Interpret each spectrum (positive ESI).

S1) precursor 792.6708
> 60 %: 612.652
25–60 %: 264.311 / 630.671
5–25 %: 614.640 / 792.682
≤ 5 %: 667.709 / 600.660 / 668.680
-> The ion is C48H90NO7+. A better scan would help confirm this. RT = 1408 s

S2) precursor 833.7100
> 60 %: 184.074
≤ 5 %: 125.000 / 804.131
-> A weak lead: PC O-39:1, C47H94NO7P, [M+NH4]+. A better scan would help confirm this. RT = 1421 s.
Assigned peaks: 184.074 C5H15NO4P+

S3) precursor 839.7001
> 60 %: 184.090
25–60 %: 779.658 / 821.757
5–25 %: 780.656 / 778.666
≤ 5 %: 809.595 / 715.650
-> Likely the lipid SM 44:3;O2 (C49H95N2O6P, [M+H]+). A better scan would help confirm this. RT = 1399 s.
Assigned peaks: 779.658 C47H90NO5P+•

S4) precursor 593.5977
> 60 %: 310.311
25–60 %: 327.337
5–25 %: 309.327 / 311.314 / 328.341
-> Likely CCCCCCCCCCCCCCCCCC(=O)NCCNC(=O)CCCCCCCCCCCCCCCCC or a close isomer (C38H76N2O2, [M+H]+). RT = 1434 s.
Possible structures for C38H76N2O2 [M+H]+ (probability): 0.75 CCCCCCCCCCCCCCCCCC(=O)NCCNC(=O)CCCCCCCCCCCCCCCCC | 0.25 something else
Assigned peaks: 309.327 C20H41N2+ | 310.311 C20H40NO+ | 327.337 C20H43N2O+

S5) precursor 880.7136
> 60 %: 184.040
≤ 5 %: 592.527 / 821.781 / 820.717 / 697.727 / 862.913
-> C52H99NO7P+; most likely C52H98NO7P as [M+H]+. No structure assigned. RT = 1455 s.
Assigned peaks: 184.040 C11H6NO2+

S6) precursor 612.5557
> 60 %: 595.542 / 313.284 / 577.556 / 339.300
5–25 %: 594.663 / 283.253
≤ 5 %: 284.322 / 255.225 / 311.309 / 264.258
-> Tentative composition C37H74NO5+. Much of the strong signal is not assigned to this ion. RT = 1399 s

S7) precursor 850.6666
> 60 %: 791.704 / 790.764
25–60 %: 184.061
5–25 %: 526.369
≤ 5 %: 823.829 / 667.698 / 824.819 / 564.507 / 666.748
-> Tentative composition C50H93NO7P+. A better scan would help confirm this. RT = 1428 s

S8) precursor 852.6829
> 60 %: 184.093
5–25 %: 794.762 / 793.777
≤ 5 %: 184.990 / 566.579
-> The ion is C50H95NO7P+. A better scan would help confirm this. Much of the strong signal is not assigned to this ion. RT = 1435 s

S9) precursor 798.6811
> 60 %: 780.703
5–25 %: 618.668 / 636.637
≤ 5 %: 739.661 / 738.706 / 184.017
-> The ion is C47H92NO8+. A better scan would help confirm this. Much of the strong signal is not assigned to this ion. RT = 1440 s

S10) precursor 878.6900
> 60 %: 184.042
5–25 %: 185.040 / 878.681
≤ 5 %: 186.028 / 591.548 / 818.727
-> Tentative composition C52H95NO7P+. What was isolated is the M+2 isotope of that ion. RT = 1383 s

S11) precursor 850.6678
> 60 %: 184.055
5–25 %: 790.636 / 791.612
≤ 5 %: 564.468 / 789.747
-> The ion is C50H93NO7P+. A better scan would help confirm this. Much of the strong signal is not assigned to this ion. RT = 1382 s

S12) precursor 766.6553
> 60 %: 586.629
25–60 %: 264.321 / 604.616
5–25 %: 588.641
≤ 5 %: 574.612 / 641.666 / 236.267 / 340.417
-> C46H88NO7+; most likely C46H89NO8 as [M+H-H2O]+. No structure assigned. A better scan would help confirm this. RT = 1412 s.
Assigned peaks: 586.629 C41H80N+

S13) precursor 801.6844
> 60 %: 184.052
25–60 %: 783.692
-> Tentative composition C46H94N2O6P+. RT = 1443 s

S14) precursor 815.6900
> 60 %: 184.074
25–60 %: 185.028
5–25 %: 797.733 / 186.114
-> Tentative composition C47H94N2O6P+. What was isolated is the M+2 isotope of that ion. RT = 1403 s

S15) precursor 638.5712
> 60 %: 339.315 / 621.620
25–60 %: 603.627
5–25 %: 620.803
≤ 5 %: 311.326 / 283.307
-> Tentative composition C39H76NO5+. A better scan would help confirm this. Much of the strong signal is not assigned to this ion. RT = 1401 s

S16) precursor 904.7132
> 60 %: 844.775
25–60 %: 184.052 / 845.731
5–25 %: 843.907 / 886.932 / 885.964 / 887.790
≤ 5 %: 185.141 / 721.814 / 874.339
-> Tentative composition C54H99NO7P+. A better scan would help confirm this. RT = 1430 s

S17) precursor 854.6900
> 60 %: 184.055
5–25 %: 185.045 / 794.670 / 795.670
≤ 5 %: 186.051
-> Tentative composition C50H95NO7P+. What was isolated is the M+2 isotope of that ion. RT = 1437 s

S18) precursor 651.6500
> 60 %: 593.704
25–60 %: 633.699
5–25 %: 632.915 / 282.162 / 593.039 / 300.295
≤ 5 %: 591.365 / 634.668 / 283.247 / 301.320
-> Reads as inorganic or metal-containing ion. A better scan would help confirm this. RT = 1437 s

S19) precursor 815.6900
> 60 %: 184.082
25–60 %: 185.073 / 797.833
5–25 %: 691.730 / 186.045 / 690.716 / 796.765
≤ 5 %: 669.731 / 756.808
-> Tentative composition C47H94N2O6P+. What was isolated is the M+2 isotope of that ion. RT = 1378 s

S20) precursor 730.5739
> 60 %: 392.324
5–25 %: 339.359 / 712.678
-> The ion is C41H81NO7P+. A better scan would help confirm this. Much of the strong signal is not assigned to this ion. RT = 1380 s

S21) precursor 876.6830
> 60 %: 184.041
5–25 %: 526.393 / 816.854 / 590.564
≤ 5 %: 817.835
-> Tentative composition C52H95NO7P+. A better scan would help confirm this. Much of the strong signal is not assigned to this ion. RT = 1424 s

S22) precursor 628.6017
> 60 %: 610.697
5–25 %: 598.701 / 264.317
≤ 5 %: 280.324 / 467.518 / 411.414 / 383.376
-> The ion is C42H78NO2+. A better scan would help confirm this. Much of the strong signal is not assigned to this ion. RT = 1417 s

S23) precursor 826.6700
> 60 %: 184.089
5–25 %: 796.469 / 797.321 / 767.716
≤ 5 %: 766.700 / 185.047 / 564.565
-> Likely the lipid PC O-40:3 (C48H92NO7P, [M+H]+). A better scan would help confirm this. RT = 1386 s

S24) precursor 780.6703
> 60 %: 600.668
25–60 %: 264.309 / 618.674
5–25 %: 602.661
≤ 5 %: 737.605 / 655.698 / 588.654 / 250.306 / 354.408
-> The ion is C47H90NO7+. A better scan would help confirm this. RT = 1440 s

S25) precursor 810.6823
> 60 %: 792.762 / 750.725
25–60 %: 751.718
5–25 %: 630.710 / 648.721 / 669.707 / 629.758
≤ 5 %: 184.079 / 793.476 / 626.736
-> Tentative composition C48H92NO8+. A better scan would help confirm this. Much of the strong signal is not assigned to this ion. RT = 1410 s

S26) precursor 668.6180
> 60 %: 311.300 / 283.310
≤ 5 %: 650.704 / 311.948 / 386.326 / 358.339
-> The ion is C41H82NO5+. A better scan would help confirm this. Much of the strong signal is not assigned to this ion. RT = 1415 s

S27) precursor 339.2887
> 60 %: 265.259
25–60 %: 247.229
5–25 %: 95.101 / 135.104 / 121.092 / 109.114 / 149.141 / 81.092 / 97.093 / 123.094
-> Tentative composition C21H39O3+. A better scan would help confirm this. RT = 1403 s

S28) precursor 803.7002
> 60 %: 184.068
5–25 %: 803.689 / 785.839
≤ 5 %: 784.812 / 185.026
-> The ion is C46H96N2O6P+. RT = 1446 s

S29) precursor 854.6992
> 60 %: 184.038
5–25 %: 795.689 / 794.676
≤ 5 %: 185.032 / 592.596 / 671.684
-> Tentative composition C50H97NO7P+. A better scan would help confirm this. RT = 1445 s

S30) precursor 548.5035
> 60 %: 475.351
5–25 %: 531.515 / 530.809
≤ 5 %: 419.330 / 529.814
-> The ion is C35H66NO3+. A better scan would help confirm this. Much of the strong signal is not assigned to this ion. RT = 1405 s

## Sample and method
Organism or sample type: Homo sapiens
Mass spectrometer: LTQ Velos ETD
Method: LC-MS/MS lipidomics, positive mode
Material: blood plasma
Dataset: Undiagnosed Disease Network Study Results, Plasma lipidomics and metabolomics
